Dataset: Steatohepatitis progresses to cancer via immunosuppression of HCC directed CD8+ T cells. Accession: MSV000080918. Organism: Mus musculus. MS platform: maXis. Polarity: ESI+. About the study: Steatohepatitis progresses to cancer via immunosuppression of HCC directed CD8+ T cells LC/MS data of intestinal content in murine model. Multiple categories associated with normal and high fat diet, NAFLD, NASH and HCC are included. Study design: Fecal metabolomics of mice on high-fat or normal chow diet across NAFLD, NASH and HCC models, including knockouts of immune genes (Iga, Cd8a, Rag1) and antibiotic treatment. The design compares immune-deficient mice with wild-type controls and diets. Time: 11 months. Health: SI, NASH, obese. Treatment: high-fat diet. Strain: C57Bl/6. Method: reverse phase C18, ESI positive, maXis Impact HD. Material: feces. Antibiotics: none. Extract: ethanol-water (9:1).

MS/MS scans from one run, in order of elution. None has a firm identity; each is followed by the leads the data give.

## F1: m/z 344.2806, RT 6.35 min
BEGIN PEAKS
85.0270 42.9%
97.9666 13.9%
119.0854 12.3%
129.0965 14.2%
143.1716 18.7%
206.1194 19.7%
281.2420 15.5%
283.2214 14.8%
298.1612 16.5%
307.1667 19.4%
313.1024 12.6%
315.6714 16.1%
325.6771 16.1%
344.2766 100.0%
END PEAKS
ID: Tentative composition C19H38NO4+. A better scan would help confirm this. Some main peaks are unassigned, so the spectrum may be mixed.

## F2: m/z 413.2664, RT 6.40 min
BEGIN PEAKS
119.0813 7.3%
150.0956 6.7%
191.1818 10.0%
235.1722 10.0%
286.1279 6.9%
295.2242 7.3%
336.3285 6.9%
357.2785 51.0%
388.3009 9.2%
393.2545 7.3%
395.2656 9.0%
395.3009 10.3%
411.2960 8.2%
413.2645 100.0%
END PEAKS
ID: Tentative composition C24H38NaO4+. A better scan would help confirm this.

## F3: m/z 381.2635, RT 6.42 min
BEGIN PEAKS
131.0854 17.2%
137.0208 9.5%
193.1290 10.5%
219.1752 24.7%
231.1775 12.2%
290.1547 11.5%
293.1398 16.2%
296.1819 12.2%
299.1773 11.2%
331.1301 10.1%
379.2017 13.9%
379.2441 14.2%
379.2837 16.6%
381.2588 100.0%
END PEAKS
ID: No confident match or formula.

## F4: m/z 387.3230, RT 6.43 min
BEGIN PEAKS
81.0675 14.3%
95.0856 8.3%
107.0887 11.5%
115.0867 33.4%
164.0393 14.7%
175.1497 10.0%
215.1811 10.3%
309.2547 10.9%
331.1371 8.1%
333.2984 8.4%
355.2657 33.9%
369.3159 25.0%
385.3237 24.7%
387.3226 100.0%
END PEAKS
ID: Tentative composition C21H43N2O4+. A better scan would help confirm this.

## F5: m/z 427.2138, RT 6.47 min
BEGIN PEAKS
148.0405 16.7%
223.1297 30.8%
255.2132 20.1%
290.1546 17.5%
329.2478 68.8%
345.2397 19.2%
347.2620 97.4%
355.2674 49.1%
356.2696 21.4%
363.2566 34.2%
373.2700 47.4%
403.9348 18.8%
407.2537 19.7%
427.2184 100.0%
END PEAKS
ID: Tentative composition C20H36NaO6S+. A better scan would help confirm this.

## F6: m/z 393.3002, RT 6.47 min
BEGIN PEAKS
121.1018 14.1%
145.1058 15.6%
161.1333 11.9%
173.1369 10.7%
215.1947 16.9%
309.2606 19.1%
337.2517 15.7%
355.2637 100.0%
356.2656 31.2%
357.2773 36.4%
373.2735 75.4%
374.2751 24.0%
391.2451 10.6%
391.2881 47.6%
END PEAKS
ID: Tentative composition C24H41O4+.

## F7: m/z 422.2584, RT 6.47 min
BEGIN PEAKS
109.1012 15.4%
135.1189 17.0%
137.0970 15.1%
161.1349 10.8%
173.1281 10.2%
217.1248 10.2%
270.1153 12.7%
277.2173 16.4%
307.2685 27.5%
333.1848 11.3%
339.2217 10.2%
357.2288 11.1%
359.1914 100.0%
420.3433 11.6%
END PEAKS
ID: Fragments with one fitting formula: 135.1189 C10H15+.

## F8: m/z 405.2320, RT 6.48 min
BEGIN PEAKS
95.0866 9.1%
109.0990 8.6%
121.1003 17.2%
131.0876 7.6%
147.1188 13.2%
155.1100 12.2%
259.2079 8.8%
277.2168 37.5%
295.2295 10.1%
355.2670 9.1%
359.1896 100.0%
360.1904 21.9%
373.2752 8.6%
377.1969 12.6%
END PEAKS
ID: Precursor loses C2H6O to 359.1896. Fragments with one fitting formula: 95.0866 C7H11+.

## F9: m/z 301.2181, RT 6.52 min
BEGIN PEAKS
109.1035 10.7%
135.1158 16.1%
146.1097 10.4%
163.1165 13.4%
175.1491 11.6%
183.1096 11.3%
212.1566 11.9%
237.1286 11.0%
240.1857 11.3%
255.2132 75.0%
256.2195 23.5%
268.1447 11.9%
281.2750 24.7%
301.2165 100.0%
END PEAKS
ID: Tentative composition C20H29O2+.

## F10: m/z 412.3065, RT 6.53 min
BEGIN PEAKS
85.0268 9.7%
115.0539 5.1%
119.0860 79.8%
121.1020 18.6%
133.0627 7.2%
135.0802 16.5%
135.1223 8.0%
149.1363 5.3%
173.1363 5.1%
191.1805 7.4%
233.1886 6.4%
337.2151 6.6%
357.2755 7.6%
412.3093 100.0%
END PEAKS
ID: Tentative composition C23H42NO5+. A better scan would help confirm this. Estimated probability 0.84.
Possible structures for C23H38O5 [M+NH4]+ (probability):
- Gemeprost, CCCCC(C)(C)C(O)C=CC1C(O)CC(=O)C1CCCCC=CC(=O)OC 0.17
- not listed 0.83
Assigned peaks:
- 412.3093 precursor
- 233.1886 C16H25O+
- 191.1805 C14H23+
- 135.0802 C9H11O+
- 121.1020 C9H13+
- 119.0860 C9H11+
- 115.0539 C9H7+
- 85.0268 C4H5O2+

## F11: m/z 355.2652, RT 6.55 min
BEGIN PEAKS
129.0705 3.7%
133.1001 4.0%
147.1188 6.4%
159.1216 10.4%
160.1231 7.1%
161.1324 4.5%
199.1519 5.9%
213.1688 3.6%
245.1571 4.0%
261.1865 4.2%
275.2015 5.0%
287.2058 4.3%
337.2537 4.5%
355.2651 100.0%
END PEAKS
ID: Tentative composition C24H35O2+. Estimated probability 0.89.
Assigned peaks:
- 355.2651 precursor
- 337.2537 C24H33O+ (H2O lost)
- 275.2015 C18H27O2+ (C6H8 lost)
- 261.1865 C17H25O2+ (C7H10 lost)
- 245.1571 C16H21O2+
- 161.1324 C12H17+
- 147.1188 C11H15+
- 133.1001 C10H13+
- 129.0705 C10H9+

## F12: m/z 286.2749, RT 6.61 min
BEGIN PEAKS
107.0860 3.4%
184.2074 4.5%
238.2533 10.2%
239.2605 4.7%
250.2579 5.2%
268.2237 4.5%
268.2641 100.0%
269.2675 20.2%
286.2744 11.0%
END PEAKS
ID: C17H36NO2+; most likely C17H35NO2 as [M+H]+. No structure assigned. A better scan would help confirm this. Estimated probability 0.86.
Assigned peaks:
- 286.2744 precursor
- 268.2641 C17H34NO+ (H2O lost)
- 238.2533 C16H32N+ (CH4O2 lost)
- 184.2074 C12H26N+

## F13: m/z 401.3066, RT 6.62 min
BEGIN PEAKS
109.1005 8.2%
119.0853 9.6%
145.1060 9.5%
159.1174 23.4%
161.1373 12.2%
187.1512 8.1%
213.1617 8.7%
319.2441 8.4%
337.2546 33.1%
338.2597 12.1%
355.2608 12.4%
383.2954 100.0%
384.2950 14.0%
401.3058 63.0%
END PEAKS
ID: [M+H-2H2O]+ of C26H44O5; a weak lead is CCOC(=O)CCC(C)C1CCC2C3C(O)C(O)C4CC(O)CCC4(C)C3CCC12C or something close to it. Estimated probability 0.51.
Possible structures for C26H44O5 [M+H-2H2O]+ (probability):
- CCOC(=O)CCC(C)C1CCC2C3C(O)C(O)C4CC(O)CCC4(C)C3CCC12C 0.40
- not listed 0.60
Assigned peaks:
- 383.2954 C26H39O2+ (H2O lost)
- 355.2608 C24H35O2+ (C2H6O lost)
- 337.2546 C24H33O+ (C2H8O2 lost)
- 319.2441 C24H31+ (C2H10O3 lost)
- 159.1174 C12H15+
- 119.0853 C9H11+
- 109.1005 C8H13+

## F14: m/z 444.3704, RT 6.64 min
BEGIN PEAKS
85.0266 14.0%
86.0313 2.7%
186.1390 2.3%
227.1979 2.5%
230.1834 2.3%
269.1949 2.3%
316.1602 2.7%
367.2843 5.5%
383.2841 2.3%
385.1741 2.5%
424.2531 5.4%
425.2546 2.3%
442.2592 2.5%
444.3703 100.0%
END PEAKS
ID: Tentative composition C25H50NO5+. A better scan would help confirm this.

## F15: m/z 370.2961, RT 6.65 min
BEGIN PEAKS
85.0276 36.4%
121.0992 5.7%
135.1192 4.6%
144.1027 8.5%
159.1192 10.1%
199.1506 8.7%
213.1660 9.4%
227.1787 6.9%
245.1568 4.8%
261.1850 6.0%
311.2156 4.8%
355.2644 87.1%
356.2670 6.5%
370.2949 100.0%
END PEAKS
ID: Ion formula C21H40NO4+; adduct and structure open. A better scan would help confirm this.

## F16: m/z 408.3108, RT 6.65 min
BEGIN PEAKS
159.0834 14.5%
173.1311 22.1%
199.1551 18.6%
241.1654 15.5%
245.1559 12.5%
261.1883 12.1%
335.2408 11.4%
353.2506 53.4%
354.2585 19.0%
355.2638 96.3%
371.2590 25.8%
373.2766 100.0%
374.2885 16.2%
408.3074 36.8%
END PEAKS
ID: Tentative composition C24H42NO4+. Estimated probability 0.84.
Possible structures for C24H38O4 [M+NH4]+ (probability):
- 3a,7k-chenodeoxy-cholic-acid, CC(CCC(=O)O)C1CCC2C3C(=O)CC4CC(O)CCC4(C)C3CCC12C 0.26
- 7alpha-hydroxy-3-oxo-5beta-cholan-24-oate, CC(CCC(=O)O)C1CCC2C3C(O)CC4CC(=O)CCC4(C)C3CCC12C 0.11
- not listed 0.63
Assigned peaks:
- 408.3074 precursor
- 373.2766 C24H37O3+ (H2O + NH3 lost)
- 355.2638 C24H35O2+ (2 H2O + NH3 lost)
- 261.1883 C17H25O2+
- 173.1311 C13H17+

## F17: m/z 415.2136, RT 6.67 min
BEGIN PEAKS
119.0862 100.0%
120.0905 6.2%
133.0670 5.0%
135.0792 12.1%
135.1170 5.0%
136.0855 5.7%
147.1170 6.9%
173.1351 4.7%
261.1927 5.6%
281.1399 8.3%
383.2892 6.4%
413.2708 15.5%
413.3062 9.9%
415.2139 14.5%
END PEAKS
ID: C24H31O6+; most likely C24H30O6 as [M+H]+. No structure assigned. Estimated probability 0.75.
Assigned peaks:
- 415.2139 precursor
- 281.1399 C15H21O5+
- 173.1351 C13H17+
- 147.1170 C11H15+
- 135.1170 C10H15+
- 135.0792 C9H11O+
- 133.0670 C9H9O+
- 119.0862 C9H11+

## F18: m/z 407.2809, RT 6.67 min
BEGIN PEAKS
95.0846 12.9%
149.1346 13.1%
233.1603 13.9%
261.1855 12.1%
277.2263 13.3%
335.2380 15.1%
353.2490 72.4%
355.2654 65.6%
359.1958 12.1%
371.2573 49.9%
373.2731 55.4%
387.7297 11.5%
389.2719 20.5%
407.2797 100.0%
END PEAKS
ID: Tentative composition C24H39O5+.

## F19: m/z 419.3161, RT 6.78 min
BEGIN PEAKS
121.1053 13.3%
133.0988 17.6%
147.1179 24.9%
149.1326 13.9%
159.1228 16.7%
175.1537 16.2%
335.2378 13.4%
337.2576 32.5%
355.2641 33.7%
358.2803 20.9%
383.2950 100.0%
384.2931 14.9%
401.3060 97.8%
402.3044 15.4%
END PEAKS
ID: C26H43O4+; most likely C26H42O4 as [M+H]+. No structure assigned. Estimated probability 0.87.
Assigned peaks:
- 401.3060 C26H41O3+ (H2O lost)
- 383.2950 C26H39O2+ (2 H2O lost)
- 355.2641 C24H35O2+ (C2H8O2 lost)
- 337.2576 C24H33O+ (C2H10O3 lost)
- 335.2378 C24H31O+ (C2H12O3 lost)
- 149.1326 C11H17+
- 147.1179 C11H15+

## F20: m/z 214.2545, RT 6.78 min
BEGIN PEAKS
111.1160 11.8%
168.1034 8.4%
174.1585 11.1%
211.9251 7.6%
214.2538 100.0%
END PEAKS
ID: Tentative composition C14H32N+.

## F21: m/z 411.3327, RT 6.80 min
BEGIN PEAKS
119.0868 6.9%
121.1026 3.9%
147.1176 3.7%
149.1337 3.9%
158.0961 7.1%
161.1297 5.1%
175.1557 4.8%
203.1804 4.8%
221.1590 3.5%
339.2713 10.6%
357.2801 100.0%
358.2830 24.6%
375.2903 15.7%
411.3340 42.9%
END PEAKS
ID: [M+NH4]+ of C24H40O4; a weak lead is ChenoDeoxyCholic acid, CC(CCC(=O)O)C1CCC2C3C(O)CC4CC(O)CCC4(C)C3CCC12C or something close to it. What was isolated is the M+1 isotope of that ion. Estimated probability 0.57.

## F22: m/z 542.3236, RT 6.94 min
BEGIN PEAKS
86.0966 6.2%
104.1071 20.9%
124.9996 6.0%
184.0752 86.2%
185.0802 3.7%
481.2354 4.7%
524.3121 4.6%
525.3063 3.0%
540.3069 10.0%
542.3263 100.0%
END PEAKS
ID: Likely the lipid LPC 20:5 (C28H48NO7P, [M+H]+). Estimated probability 0.80.
Assigned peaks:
- 542.3263 precursor
- 524.3121 C28H47NO6P+ (H2O lost)
- 124.9996 C2H6O4P+
- 104.1071 C5H14NO+
- 86.0966 C5H12N+

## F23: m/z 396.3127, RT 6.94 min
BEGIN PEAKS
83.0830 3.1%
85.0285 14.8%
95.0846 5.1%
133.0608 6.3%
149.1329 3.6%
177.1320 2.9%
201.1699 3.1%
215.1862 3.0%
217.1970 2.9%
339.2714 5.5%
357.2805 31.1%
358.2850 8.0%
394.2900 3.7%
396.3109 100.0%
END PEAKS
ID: Tentative composition C23H42NO4+.

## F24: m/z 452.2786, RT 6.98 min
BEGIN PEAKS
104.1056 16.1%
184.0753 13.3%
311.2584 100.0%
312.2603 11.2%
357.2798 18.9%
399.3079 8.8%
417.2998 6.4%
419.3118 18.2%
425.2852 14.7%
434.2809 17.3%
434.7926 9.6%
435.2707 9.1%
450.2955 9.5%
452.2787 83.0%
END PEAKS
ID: Tentative composition C21H43NO7P+. Estimated probability 0.74.
Assigned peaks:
- 452.2787 precursor
- 311.2584 C19H35O3+
- 104.1056 C5H14NO+

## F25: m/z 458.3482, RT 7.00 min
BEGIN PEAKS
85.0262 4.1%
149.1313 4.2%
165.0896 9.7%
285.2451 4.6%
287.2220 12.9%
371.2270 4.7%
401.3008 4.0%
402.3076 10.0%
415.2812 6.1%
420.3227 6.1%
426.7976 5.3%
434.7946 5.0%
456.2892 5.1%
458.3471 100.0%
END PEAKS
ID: Tentative composition C25H48NO6+. A better scan would help confirm this.

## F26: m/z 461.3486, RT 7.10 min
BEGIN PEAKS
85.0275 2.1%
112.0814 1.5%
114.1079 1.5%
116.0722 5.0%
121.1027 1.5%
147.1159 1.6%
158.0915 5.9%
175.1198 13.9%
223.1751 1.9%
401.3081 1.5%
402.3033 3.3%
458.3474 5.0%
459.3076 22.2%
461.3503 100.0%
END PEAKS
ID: Fragments with one fitting formula: 121.1027 C9H13+, 116.0722 C5H10NO2+.

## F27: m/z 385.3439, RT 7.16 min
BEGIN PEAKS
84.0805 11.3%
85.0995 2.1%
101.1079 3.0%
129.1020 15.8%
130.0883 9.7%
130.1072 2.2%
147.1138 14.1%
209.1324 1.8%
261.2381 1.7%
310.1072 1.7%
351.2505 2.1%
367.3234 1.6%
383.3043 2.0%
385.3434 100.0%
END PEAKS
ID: [M+H]+ of C22H44N2O3; a weak lead is Lys-C16:0, CCCCCCCCCCCCCCCC(=O)NC(CCCCN)C(=O)O or something close to it. Estimated probability 0.56.
Possible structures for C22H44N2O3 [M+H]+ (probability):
- 2-amino-6-(hexadecanoylamino)hexanoic acid, CCCCCCCCCCCCCCCC(=O)NCCCCC(N)C(=O)O 0.30
- Lys-C16:0, CCCCCCCCCCCCCCCC(=O)NC(CCCCN)C(=O)O 0.21
- not listed 0.49
Assigned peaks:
- 385.3434 precursor
- 147.1138 C6H15N2O2+
- 130.0883 C6H12NO2+
- 129.1020 C6H13N2O+
- 101.1079 C5H13N2+
- 84.0805 C5H10N+

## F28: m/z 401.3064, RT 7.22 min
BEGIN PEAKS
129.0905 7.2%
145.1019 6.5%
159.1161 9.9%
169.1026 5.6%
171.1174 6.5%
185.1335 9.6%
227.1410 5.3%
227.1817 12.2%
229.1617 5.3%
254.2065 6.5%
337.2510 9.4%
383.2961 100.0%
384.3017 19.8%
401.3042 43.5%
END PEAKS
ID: Likely CCOC(=O)CCC(C)C1CCC2C3C(O)CC4CC(O)CCC4(C)C3CC(O)C12C (C26H44O5, [M+H-2H2O]+). Class: Steroids and steroid derivatives. Estimated probability 0.79.
Possible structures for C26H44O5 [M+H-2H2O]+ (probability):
- CCOC(=O)CCC(C)C1CCC2C3C(O)CC4CC(O)CCC4(C)C3CC(O)C12C 0.79
- not listed 0.21
Assigned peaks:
- 401.3042 precursor
- 383.2961 C26H39O2+ (H2O lost)
- 337.2510 C24H33O+ (C2H8O2 lost)
- 229.1617 C16H21O+
- 227.1817 C17H23+
- 185.1335 C14H17+
- 171.1174 C13H15+
- 169.1026 C13H13+
- 159.1161 C12H15+
- 145.1019 C11H13+
- 129.0905 C7H13O2+

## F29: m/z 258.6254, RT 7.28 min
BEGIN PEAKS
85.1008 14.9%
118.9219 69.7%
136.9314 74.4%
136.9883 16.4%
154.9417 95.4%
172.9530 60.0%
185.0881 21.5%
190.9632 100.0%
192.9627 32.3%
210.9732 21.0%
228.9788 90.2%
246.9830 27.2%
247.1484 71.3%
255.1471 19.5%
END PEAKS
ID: Reads as inorganic or metal-containing ion. Estimated probability 0.80.
